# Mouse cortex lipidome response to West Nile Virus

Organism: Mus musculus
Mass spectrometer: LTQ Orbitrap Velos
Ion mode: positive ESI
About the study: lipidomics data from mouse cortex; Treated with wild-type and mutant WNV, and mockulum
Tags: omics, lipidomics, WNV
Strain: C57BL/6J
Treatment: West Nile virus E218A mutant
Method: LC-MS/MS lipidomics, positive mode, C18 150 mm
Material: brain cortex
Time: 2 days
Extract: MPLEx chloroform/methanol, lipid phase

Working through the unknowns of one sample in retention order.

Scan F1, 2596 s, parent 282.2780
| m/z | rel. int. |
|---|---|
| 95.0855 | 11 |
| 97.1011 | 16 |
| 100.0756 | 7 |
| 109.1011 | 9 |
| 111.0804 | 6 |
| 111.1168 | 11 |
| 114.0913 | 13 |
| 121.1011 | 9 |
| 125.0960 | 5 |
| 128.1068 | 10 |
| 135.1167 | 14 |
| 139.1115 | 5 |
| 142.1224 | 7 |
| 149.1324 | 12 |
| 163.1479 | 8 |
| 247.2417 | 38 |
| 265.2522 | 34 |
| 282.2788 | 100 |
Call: A weak lead: FA 18:1 amide, C18H35NO, [M+H]+.
Peak assignments: m/z 95.0855 C7H11+ (C11H25NO lost); m/z 97.1011 C7H13+ (C11H23NO lost); m/z 100.0756 C5H10NO+ (C13H26 lost); m/z 109.1011 C8H13+ (C10H23NO lost); m/z 111.0804 C7H11O+ (C11H25N lost); m/z 111.1168 C8H15+ (C10H21NO lost); m/z 114.0913 C6H12NO+ (C12H24 lost); m/z 121.1011 C9H13+ (C9H23NO lost); m/z 125.0960 C8H13O+ (C10H23N lost); m/z 128.1068 C7H14NO+ (C11H22 lost); m/z 135.1167 C10H15+ (C8H21NO lost); m/z 139.1115 C9H15O+ (C9H21N lost); m/z 142.1224 C8H16NO+ (C10H20 lost); m/z 149.1324 C11H17+ (C7H19NO lost); m/z 247.2417 C18H31+ (H2O + NH3 lost); m/z 265.2522 C18H33O+ (NH3 lost); m/z 282.2788 C18H36NO+ (precursor)

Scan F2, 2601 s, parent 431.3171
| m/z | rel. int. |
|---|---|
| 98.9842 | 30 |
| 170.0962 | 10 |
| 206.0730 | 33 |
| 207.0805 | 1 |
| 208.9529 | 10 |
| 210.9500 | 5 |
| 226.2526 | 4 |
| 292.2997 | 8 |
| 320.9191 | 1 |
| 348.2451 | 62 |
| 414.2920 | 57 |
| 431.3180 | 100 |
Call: Precursor loses NH3 to 414.2920. Small ions: 170.0962 C12H12N+. Tentative formulas, best first: C27H44ClN2+ (71% of fragment height). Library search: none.

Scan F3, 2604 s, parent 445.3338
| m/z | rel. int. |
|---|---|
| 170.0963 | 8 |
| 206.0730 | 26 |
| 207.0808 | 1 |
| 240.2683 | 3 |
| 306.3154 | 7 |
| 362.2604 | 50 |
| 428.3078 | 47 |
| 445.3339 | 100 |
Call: Precursor loses NH3 to 428.3078. Small ions: 170.0963 C12H12N+. Tentative formulas, best first: C28H46ClN2+ (97% of fragment height). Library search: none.

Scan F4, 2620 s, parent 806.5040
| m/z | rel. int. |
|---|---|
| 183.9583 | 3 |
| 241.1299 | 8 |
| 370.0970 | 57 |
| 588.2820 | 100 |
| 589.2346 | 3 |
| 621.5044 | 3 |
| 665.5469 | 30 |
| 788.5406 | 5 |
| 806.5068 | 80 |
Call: C48H69N3NaO6+; most likely C48H69N3O6 as [M+Na]+. No structure assigned. Class: Benzene and substituted derivatives. This scan alone may not settle the call.
Ranked candidates for C48H69N3O6 [M+Na]+: Irganox 3114, CC(C)(C)c1cc(Cn2c(=O)n(Cc3cc(C(C)(C)C)c(O)c(C(C)(C)C)c3)c(=O)n(Cc3cc(C(C)(C)C)c(O)c(C(C)(C)C)c3)c2=O)cc(C(C)(C)C)c1O, p=30%; not listed, p=70%
Peak assignments: m/z 241.1299 C13H18N2NaO+; m/z 806.5068 C48H69N3NaO6+ (precursor)

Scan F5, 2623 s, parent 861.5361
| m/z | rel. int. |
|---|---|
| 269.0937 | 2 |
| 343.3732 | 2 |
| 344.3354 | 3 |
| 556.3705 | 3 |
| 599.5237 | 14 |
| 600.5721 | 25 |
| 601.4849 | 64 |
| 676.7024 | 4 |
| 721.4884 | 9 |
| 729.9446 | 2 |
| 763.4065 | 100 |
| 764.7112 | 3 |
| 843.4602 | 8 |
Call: Best ion formula, uncertain: C45H80O13P+. The selected precursor is its M+2 isotope peak.

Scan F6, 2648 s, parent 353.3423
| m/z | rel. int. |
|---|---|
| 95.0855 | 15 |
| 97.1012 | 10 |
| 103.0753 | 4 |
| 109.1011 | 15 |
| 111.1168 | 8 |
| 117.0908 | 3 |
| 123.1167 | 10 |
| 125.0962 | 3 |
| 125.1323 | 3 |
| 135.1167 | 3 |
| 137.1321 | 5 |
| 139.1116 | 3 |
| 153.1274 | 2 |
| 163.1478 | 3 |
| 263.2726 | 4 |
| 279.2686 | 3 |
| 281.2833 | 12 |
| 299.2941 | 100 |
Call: Best ion formula, uncertain: C23H45O2+.
Peak assignments: m/z 95.0855 C7H11+; m/z 97.1012 C7H13+; m/z 103.0753 C5H11O2+; m/z 109.1011 C8H13+; m/z 111.1168 C8H15+; m/z 123.1167 C9H15+; m/z 137.1321 C10H17+; m/z 281.2833 C19H37O+ (C4H8O lost); m/z 299.2941 C19H39O2+ (C4H6 lost)

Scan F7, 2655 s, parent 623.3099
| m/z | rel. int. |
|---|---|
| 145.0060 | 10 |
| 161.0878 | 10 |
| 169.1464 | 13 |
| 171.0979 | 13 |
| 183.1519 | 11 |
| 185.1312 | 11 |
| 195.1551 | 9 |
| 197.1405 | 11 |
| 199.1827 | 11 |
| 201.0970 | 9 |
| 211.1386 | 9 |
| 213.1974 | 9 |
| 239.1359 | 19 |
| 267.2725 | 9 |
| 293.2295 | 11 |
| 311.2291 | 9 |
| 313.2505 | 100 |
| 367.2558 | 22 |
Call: No confident formula. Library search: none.

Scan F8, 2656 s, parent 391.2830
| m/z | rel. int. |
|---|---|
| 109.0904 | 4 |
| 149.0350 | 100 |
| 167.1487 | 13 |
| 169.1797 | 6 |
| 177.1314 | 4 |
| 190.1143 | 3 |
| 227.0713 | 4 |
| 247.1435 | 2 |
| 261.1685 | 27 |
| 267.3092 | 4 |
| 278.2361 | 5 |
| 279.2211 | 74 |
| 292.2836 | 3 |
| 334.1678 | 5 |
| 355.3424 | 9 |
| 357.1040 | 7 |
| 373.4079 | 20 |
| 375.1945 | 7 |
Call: Best ion formula, uncertain: C24H39O4+. This scan alone may not settle the call. Much of the strong signal is not assigned to this ion.

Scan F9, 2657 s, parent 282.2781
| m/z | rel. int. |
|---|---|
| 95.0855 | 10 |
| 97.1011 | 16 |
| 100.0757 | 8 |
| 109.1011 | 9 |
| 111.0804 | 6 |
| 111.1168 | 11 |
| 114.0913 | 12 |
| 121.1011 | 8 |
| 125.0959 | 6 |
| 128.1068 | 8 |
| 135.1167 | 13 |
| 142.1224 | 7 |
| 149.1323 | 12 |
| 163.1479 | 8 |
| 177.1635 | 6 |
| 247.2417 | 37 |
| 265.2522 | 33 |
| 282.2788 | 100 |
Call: A weak lead: FA 18:1 amide, C18H35NO, [M+H]+.
Peak assignments: m/z 95.0855 C7H11+ (C11H25NO lost); m/z 97.1011 C7H13+ (C11H23NO lost); m/z 100.0757 C5H10NO+ (C13H26 lost); m/z 109.1011 C8H13+ (C10H23NO lost); m/z 111.0804 C7H11O+ (C11H25N lost); m/z 111.1168 C8H15+ (C10H21NO lost); m/z 114.0913 C6H12NO+ (C12H24 lost); m/z 121.1011 C9H13+ (C9H23NO lost); m/z 125.0959 C8H13O+ (C10H23N lost); m/z 128.1068 C7H14NO+ (C11H22 lost); m/z 135.1167 C10H15+ (C8H21NO lost); m/z 142.1224 C8H16NO+ (C10H20 lost); m/z 149.1323 C11H17+ (C7H19NO lost); m/z 247.2417 C18H31+ (H2O + NH3 lost); m/z 265.2522 C18H33O+ (NH3 lost); m/z 282.2788 C18H36NO+ (precursor)

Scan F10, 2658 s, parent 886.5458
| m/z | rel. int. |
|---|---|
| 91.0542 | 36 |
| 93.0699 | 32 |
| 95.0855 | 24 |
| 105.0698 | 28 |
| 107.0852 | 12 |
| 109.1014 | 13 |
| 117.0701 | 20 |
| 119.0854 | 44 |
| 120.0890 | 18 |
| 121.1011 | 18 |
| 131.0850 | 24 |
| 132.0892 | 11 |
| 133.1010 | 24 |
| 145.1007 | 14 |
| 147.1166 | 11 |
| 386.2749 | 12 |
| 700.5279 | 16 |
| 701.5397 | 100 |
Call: Small ions: 147.1166 C11H15+, 145.1007 C11H13+, 133.1010 C10H13+, 131.0850 C10H11+, 121.1011 C9H13+, 119.0854 C9H11+, 117.0701 C9H9+, 109.1014 C8H13+, 107.0852 C8H11+, 105.0698 C8H9+, 95.0855 C7H11+, 93.0699 C7H9+, 91.0542 C7H7+. No confident formula. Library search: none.

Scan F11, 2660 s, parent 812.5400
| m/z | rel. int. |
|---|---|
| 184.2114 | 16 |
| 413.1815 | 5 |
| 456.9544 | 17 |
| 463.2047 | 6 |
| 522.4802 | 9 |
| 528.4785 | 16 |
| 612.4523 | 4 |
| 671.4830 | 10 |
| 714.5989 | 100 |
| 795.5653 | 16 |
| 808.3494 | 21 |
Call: Best ion formula, uncertain: C44H79NO10P+. Much of the strong signal is not assigned to this ion.

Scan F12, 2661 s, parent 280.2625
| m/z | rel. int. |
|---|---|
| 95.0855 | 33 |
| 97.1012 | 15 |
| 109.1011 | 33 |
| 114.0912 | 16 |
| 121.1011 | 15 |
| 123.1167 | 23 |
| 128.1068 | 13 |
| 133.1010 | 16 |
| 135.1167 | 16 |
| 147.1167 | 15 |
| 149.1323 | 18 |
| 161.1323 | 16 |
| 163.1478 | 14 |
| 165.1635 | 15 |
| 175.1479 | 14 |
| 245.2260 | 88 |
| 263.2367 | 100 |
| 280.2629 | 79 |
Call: C18H34NO+; most likely C18H33NO as [M+H]+. No structure assigned.
Peak assignments: m/z 95.0855 C7H11+ (C11H23NO lost); m/z 97.1012 C7H13+ (C11H21NO lost); m/z 109.1011 C8H13+ (C10H21NO lost); m/z 114.0912 C6H12NO+ (C12H22 lost); m/z 121.1011 C9H13+ (C9H21NO lost); m/z 123.1167 C9H15+ (C9H19NO lost); m/z 128.1068 C7H14NO+ (C11H20 lost); m/z 133.1010 C10H13+ (C8H21NO lost); m/z 135.1167 C10H15+ (C8H19NO lost); m/z 147.1167 C11H15+ (C7H19NO lost); m/z 149.1323 C11H17+ (C7H17NO lost); m/z 163.1478 C12H19+ (C6H15NO lost); m/z 165.1635 C12H21+ (C6H13NO lost); m/z 245.2260 C18H29+ (H2O + NH3 lost); m/z 263.2367 C18H31O+ (NH3 lost); m/z 280.2629 C18H34NO+ (precursor)

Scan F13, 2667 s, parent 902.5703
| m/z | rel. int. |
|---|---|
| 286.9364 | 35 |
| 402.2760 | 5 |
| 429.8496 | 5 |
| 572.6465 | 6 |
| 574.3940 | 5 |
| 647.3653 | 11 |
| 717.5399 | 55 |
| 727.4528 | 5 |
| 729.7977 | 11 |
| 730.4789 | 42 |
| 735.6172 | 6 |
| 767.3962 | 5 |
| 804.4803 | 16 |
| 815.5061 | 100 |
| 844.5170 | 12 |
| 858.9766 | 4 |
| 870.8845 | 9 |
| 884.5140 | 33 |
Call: Probably PI 38:5, C47H81O13P, as [M+NH4]+. This ion alone may not settle the call.
Peak assignments: m/z 402.2760 C21H41NO4P+; m/z 574.3940 C30H56NO9+; m/z 717.5399 C40H78O8P+ (C7H7NO5 lost); m/z 727.4528 C39H68O10P+ (C8H17NO3 lost); m/z 730.4789 C39H71O10P+•; m/z 804.4803 C44H71NO10P+ (C3H14O3 lost); m/z 815.5061 C43H76O12P+ (C4H9NO lost)

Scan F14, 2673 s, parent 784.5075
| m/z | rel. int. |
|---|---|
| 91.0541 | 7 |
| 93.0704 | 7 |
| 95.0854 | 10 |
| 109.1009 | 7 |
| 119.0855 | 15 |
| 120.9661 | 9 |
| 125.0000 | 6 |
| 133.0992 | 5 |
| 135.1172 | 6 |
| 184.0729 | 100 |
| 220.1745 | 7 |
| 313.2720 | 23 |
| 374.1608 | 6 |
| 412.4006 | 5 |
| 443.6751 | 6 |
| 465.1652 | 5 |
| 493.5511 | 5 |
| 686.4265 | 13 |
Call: Probably PS 36:4, C42H74NO10P, as [M+H]+.
Peak assignments: m/z 91.0541 C7H7+; m/z 93.0704 C7H9+; m/z 95.0854 C7H11+; m/z 109.1009 C8H13+; m/z 119.0855 C9H11+; m/z 125.0000 C2H6O4P+; m/z 135.1172 C10H15+; m/z 184.0729 C5H15NO4P+; m/z 313.2720 C19H37O3+; m/z 374.1608 C20H24NO6+; m/z 686.4265 C40H63O7P+•

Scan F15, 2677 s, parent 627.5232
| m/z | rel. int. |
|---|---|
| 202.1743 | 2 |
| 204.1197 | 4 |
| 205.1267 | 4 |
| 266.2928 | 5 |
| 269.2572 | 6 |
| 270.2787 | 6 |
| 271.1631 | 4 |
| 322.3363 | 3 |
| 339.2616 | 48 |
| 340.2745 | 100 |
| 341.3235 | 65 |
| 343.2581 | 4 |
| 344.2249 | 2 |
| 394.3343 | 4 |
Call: Best ion formula, uncertain: C41H69O4+. The selected precursor is its M+2 isotope peak.

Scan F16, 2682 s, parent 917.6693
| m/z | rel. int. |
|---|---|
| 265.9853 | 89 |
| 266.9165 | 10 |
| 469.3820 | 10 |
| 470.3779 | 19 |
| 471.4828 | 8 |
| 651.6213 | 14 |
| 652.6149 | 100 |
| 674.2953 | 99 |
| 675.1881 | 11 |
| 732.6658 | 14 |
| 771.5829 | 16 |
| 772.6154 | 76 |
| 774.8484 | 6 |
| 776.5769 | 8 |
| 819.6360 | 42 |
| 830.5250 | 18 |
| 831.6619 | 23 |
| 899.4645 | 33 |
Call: Best ion formula, uncertain: C53H94N2O8P+.
Peak assignments: m/z 819.6360 C48H88N2O6P+ (C5H6O2 lost)

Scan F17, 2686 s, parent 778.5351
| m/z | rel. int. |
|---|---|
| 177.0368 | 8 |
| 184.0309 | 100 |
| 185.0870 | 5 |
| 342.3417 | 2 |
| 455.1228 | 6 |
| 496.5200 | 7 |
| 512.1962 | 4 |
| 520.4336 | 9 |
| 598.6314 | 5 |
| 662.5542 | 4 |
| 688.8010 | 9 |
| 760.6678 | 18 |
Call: Best ion formula, uncertain: C44H77NO8P+.
Peak assignments: m/z 520.4336 C32H58NO4+

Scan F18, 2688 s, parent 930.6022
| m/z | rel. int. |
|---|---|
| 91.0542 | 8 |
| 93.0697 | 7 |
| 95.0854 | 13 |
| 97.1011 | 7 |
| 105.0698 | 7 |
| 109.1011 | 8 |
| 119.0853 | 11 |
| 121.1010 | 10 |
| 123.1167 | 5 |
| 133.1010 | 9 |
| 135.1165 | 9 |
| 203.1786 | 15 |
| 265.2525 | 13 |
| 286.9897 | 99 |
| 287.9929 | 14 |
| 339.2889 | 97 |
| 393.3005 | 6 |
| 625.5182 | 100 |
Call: A weak lead: PI 40:5, C49H85O13P, [M+NH4]+.
Peak assignments: m/z 91.0542 C7H7+; m/z 93.0697 C7H9+; m/z 95.0854 C7H11+; m/z 97.1011 C7H13+; m/z 105.0698 C8H9+; m/z 109.1011 C8H13+; m/z 119.0853 C9H11+; m/z 121.1010 C9H13+; m/z 123.1167 C9H15+; m/z 133.1010 C10H13+; m/z 135.1165 C10H15+; m/z 203.1786 C15H23+; m/z 265.2525 C18H33O+; m/z 339.2889 C21H39O3+; m/z 393.3005 C24H41O4+

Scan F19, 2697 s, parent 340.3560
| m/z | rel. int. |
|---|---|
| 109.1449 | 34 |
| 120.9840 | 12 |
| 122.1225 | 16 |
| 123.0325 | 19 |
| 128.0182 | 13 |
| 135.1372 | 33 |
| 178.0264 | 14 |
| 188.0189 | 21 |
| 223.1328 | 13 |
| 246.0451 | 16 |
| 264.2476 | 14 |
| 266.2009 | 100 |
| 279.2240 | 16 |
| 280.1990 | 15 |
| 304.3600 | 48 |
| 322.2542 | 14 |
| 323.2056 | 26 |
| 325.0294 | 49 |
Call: Best ion formula, uncertain: C22H46NO+. This scan alone may not settle the call. Much of the strong signal is not assigned to this ion.

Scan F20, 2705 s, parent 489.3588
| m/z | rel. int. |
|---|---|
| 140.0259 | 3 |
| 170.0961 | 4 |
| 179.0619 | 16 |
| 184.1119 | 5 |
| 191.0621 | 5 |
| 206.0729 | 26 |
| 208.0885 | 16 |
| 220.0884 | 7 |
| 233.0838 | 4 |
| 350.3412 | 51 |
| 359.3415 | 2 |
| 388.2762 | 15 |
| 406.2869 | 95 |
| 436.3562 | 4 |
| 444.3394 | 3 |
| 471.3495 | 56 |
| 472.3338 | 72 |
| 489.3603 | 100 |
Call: Precursor loses NH3 to 472.3338, H2O to 471.3495. Tentative formulas, best first: C30H50ClN2O+ (100% of fragment height). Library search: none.

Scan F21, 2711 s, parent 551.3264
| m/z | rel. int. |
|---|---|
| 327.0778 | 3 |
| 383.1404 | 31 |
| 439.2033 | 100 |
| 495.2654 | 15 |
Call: Tentatively bis(2,4-ditert-butylphenyl) phenyl phosphate, CC(C)(C)c1ccc(OP(=O)(Oc2ccccc2)Oc2ccc(C(C)(C)C)cc2C(C)(C)C)c(C(C)(C)C)c1 (C34H47O4P, [M+H]+). Class: Organic phosphoric acids and derivatives.
Ranked candidates for C34H47O4P [M+H]+: bis(2,4-ditert-butylphenyl) phenyl phosphate, CC(C)(C)c1ccc(OP(=O)(Oc2ccccc2)Oc2ccc(C(C)(C)C)cc2C(C)(C)C)c(C(C)(C)C)c1, p=55%; not listed, p=45%
Peak assignments: m/z 383.1404 C22H24O4P+ (C12H24 lost); m/z 439.2033 C26H32O4P+ (C8H16 lost); m/z 495.2654 C30H40O4P+ (C4H8 lost)

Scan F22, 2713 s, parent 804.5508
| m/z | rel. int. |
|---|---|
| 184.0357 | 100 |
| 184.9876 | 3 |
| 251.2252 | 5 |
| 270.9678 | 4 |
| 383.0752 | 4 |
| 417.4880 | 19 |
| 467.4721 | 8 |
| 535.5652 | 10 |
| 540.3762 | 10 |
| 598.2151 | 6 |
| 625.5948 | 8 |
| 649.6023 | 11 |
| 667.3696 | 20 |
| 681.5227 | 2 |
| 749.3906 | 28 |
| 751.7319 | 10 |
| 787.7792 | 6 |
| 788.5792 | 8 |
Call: C46H79NO8P+; most likely C46H78NO8P as [M+H]+. No structure assigned.
Peak assignments: m/z 184.0357 C8H8O5+•

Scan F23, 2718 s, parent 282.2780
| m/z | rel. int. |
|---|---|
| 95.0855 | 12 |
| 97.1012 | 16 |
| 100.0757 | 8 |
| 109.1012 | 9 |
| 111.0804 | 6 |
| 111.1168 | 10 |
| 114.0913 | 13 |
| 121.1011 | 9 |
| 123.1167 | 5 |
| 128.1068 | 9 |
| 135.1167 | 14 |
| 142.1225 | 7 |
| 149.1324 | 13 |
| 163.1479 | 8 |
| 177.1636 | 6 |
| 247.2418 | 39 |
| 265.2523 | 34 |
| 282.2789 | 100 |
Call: A weak lead: FA 18:1 amide, C18H35NO, [M+H]+.
Peak assignments: m/z 95.0855 C7H11+ (C11H25NO lost); m/z 97.1012 C7H13+ (C11H23NO lost); m/z 100.0757 C5H10NO+ (C13H26 lost); m/z 109.1012 C8H13+ (C10H23NO lost); m/z 111.0804 C7H11O+ (C11H25N lost); m/z 111.1168 C8H15+ (C10H21NO lost); m/z 114.0913 C6H12NO+ (C12H24 lost); m/z 121.1011 C9H13+ (C9H23NO lost); m/z 123.1167 C9H15+ (C9H21NO lost); m/z 128.1068 C7H14NO+ (C11H22 lost); m/z 135.1167 C10H15+ (C8H21NO lost); m/z 142.1225 C8H16NO+ (C10H20 lost); m/z 149.1324 C11H17+ (C7H19NO lost); m/z 247.2418 C18H31+ (H2O + NH3 lost); m/z 265.2523 C18H33O+ (NH3 lost); m/z 282.2789 C18H36NO+ (precursor)

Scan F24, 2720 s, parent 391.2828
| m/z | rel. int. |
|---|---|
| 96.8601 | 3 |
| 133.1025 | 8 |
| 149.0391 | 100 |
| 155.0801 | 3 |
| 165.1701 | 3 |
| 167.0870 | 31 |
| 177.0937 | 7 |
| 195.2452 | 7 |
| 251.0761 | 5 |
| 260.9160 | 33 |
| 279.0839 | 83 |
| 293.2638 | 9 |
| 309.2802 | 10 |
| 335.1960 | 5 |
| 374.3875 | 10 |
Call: Best ion formula, uncertain: C24H39O4+. This scan alone may not settle the call.

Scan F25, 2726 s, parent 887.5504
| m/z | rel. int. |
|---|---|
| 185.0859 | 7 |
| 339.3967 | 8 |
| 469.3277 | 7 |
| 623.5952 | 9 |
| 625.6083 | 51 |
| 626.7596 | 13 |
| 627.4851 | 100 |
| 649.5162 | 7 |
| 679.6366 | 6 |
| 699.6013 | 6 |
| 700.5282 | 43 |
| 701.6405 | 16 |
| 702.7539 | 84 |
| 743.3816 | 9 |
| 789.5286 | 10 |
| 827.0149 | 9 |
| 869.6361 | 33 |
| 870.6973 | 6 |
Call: Best ion formula, uncertain: C47H82O13P+. The selected precursor is its M+2 isotope peak.
